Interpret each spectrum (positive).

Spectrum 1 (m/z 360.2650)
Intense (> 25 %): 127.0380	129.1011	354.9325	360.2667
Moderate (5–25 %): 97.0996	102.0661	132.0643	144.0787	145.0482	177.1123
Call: Small ions: 132.0643 C5H10NO3+, 127.0380 C6H7O3+, 97.0996 C7H13+. No confident formula. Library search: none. It comes off at 385 s.

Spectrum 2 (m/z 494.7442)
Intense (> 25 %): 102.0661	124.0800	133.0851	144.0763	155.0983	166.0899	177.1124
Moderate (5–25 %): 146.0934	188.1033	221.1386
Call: Small ions: 133.0851 C6H13O3+. Commonly read as 133.0851 (polyethylene glycol unit), though other structures fit. No confident formula. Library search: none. It comes off at 386 s.

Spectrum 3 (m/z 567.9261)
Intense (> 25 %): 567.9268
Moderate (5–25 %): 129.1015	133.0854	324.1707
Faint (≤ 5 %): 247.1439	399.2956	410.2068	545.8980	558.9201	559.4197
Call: Small ions: 133.0854 C6H13O3+. Commonly read as 133.0854 (polyethylene glycol unit), though other structures fit. No confident formula. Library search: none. It comes off at 385 s.

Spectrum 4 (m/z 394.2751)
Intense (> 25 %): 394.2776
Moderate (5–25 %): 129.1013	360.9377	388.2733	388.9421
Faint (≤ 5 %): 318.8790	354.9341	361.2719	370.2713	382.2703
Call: No confident formula. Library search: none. It comes off at 352 s.

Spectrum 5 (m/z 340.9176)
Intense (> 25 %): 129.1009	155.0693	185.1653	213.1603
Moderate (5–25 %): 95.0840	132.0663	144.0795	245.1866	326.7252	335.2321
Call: Small ions: 95.0840 C7H11+. No confident formula. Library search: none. It comes off at 372 s.

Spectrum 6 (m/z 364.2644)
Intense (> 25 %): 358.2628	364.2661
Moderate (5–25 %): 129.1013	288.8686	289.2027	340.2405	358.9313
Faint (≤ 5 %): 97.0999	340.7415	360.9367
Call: Small ions: 97.0999 C7H13+. No confident formula. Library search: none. It comes off at 354 s.

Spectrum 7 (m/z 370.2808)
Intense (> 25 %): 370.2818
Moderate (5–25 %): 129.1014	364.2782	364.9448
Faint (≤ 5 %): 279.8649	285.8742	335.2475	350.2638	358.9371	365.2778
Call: No confident formula. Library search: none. It comes off at 368 s.

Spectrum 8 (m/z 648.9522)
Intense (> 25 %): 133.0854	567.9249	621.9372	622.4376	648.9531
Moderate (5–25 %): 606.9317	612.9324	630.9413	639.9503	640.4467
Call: Losses from the precursor: H2O to 630.9413, HCN to 621.9372. Small ions: 133.0854 C6H13O3+. Commonly read as 133.0854 (polyethylene glycol unit), though other structures fit. No confident formula. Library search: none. It comes off at 382 s.

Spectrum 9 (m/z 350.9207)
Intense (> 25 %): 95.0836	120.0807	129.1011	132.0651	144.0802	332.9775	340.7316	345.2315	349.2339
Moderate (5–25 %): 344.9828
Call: Small ions: 132.0651 C5H10NO3+. No confident formula. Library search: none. It comes off at 387 s.

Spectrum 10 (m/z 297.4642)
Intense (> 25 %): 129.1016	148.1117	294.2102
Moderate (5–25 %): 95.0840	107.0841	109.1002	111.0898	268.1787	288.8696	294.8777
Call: Small ions: 95.0840 C7H11+. No confident formula. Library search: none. It comes off at 366 s.

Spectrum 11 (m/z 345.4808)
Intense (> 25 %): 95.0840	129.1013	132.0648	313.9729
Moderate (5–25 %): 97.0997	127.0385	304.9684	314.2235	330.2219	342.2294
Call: Small ions: 132.0648 C5H10NO3+, 127.0385 C6H7O3+, 97.0997 C7H13+, 95.0840 C7H11+. No confident formula. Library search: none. It comes off at 359 s.

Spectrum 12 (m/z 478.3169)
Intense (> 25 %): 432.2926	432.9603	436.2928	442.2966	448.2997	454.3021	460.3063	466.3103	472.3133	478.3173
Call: Losses from the precursor: H2O to 460.3063. No confident formula. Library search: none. It comes off at 358 s.

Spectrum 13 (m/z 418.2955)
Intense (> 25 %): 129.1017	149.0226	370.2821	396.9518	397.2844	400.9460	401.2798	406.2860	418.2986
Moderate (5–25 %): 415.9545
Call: No confident formula. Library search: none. It comes off at 365 s.

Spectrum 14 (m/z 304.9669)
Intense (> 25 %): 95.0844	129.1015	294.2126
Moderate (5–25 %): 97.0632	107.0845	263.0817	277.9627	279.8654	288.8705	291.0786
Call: Small ions: 95.0844 C7H11+. No confident formula. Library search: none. It comes off at 364 s.

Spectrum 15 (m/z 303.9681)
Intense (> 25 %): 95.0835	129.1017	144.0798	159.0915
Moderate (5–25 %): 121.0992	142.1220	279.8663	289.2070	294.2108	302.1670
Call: No confident formula. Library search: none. It comes off at 384 s.

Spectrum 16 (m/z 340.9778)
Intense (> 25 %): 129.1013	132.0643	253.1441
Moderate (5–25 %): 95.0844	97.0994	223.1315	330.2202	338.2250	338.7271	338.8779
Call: Small ions: 132.0643 C5H10NO3+, 95.0844 C7H11+. No confident formula. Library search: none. It comes off at 361 s.

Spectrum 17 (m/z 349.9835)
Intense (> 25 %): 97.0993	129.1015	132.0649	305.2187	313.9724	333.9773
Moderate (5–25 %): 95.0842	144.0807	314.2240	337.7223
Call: Small ions: 132.0649 C5H10NO3+, 95.0842 C7H11+. No confident formula. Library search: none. It comes off at 360 s.

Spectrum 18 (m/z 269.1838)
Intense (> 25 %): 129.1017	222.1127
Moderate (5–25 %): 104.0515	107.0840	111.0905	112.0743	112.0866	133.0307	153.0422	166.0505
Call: Ion formula probably C14H25N2O3+. It comes off at 361 s.
Peak assignments: 107.0840 C8H11+ | 111.0905 C6H11N2+ | 112.0743 C6H10NO+

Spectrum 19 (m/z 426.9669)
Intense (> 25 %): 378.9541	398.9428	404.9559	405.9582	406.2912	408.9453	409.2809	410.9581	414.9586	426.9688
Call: No confident formula. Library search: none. It comes off at 381 s.

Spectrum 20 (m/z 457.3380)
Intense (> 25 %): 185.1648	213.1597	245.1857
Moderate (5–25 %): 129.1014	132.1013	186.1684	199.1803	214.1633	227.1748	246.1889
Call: Small ions: 132.1013 C6H14NO2+. No confident formula. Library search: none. It comes off at 374 s.

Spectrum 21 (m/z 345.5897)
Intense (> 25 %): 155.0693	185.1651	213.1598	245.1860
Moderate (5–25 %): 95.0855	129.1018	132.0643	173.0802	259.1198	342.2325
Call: Small ions: 132.0643 C5H10NO3+, 95.0855 C7H11+. No confident formula. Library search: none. It comes off at 370 s.

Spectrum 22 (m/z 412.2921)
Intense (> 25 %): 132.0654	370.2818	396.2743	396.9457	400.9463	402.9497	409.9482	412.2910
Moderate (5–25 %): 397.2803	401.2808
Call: Losses from the precursor: C2H2O to 370.2818. No confident formula. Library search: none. It comes off at 367 s.

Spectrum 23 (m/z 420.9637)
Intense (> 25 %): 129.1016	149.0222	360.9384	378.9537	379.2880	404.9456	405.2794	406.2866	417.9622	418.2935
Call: No confident formula. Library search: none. It comes off at 383 s.

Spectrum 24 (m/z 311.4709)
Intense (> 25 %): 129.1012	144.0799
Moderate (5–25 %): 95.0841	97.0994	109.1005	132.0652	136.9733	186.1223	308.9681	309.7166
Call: Small ions: 109.1005 C8H13+, 95.0841 C7H11+. No confident formula. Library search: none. It comes off at 381 s.

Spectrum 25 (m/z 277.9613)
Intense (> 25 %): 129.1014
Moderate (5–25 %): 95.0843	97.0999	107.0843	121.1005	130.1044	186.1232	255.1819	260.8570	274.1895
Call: No confident formula. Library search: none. It comes off at 369 s.

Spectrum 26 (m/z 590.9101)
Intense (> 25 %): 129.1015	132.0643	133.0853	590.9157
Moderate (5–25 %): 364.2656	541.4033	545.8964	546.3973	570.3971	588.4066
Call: Small ions: 133.0853 C6H13O3+, 132.0643 C5H10NO3+. Commonly read as 133.0853 (polyethylene glycol unit), though other structures fit. No confident formula. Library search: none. It comes off at 355 s.

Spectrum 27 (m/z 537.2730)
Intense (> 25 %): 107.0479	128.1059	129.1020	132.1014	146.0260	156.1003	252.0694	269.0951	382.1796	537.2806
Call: Small ions: 132.1014 C6H14NO2+, 128.1059 C7H14NO+. No confident formula. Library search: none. It comes off at 351 s.

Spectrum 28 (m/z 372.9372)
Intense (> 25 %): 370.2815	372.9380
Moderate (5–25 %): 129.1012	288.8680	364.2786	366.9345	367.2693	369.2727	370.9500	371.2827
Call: No confident formula. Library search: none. It comes off at 375 s.

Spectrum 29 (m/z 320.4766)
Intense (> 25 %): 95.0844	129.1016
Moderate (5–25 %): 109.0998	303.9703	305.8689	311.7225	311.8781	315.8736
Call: Small ions: 109.0998 C8H13+, 95.0844 C7H11+. No confident formula. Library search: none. It comes off at 380 s.

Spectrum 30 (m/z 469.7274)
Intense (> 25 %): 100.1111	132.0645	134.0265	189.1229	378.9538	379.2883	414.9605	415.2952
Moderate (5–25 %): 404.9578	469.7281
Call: Small ions: 132.0645 C5H10NO3+, 100.1111 C6H14N+. No confident formula. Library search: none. It comes off at 380 s.

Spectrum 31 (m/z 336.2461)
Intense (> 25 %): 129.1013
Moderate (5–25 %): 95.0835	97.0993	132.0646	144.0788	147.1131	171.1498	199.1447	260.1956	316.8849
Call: Small ions: 132.0646 C5H10NO3+. No confident formula. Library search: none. It comes off at 373 s.

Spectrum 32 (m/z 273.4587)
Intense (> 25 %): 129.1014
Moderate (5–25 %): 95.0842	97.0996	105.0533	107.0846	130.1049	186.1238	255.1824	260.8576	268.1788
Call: No confident formula. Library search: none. It comes off at 371 s.

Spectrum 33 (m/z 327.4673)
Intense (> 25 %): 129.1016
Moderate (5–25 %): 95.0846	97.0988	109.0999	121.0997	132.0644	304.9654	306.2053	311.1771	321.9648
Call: Small ions: 121.0997 C9H13+, 109.0999 C8H13+, 95.0846 C7H11+. No confident formula. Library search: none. It comes off at 350 s.

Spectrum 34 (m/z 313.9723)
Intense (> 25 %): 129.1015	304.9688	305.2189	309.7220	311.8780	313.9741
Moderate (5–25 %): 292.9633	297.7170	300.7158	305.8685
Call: No confident formula. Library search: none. It comes off at 364 s.

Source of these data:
Organism: Photorhabdus or Xenorhabdus
MS platform: impact
Preparation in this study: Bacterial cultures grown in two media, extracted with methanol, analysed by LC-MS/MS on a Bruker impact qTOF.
Material: bacterial culture extract
Method: Bruker impact qTOF LC-MS/MS
Extract: methanol
Dataset: PhotoXeno Thai screen
